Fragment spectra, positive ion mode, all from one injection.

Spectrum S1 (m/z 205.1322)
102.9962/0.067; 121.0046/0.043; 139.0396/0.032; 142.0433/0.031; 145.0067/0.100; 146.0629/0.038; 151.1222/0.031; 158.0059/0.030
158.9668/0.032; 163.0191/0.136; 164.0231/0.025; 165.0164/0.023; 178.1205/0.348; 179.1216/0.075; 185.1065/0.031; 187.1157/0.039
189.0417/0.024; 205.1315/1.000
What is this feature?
Best ion formula, uncertain: C10H18N2NaO+. This scan alone may not settle the call. RT 4.1 min.

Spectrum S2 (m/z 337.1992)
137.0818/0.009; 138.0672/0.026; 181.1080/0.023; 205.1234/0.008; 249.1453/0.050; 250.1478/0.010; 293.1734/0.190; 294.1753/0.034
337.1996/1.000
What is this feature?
Likely C1CN(c2nc(N3CCOCC3)nc(N3CCOCC3)n2)CCO1 (C15H24N6O3, [M+H]+). Likely class: Triazines. (p = 0.74). RT 4.4 min.
Structure candidates for C15H24N6O3 [M+H]+, most likely first: 0.74 C1CN(c2nc(N3CCOCC3)nc(N3CCOCC3)n2)CCO1 | 0.04 4-(3,5-dimorpholin-4-yl-1,2,4-triazin-6-yl)morpholine, C1CN(c2nnc(N3CCOCC3)c(N3CCOCC3)n2)CCO1 | 0.22 not listed

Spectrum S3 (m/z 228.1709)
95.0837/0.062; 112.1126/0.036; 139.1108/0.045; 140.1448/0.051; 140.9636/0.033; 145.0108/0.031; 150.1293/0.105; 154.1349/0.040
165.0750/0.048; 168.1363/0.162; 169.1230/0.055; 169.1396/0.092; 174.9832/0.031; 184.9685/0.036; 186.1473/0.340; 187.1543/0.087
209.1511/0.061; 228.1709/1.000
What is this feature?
Best ion formula, uncertain: C11H22N3O2+. The call may need more than this one scan. RT 4.1 min.

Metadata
Sample origin: Tunicata
MS platform: Bruker Maxis qTOF
Preparation in this study: Tunicate extracts analysed on a Bruker Maxis qTOF mass spectrometer.
Study design: Extracts of South African tunicates were profiled by LC-MS/MS for molecular networking. The runs are individual collected specimens with no designed comparison.
This injection: method: Bruker Maxis qTOF; setting: South Africa marine collection; material: tunicate extract
Project: South African Tunicate Collection
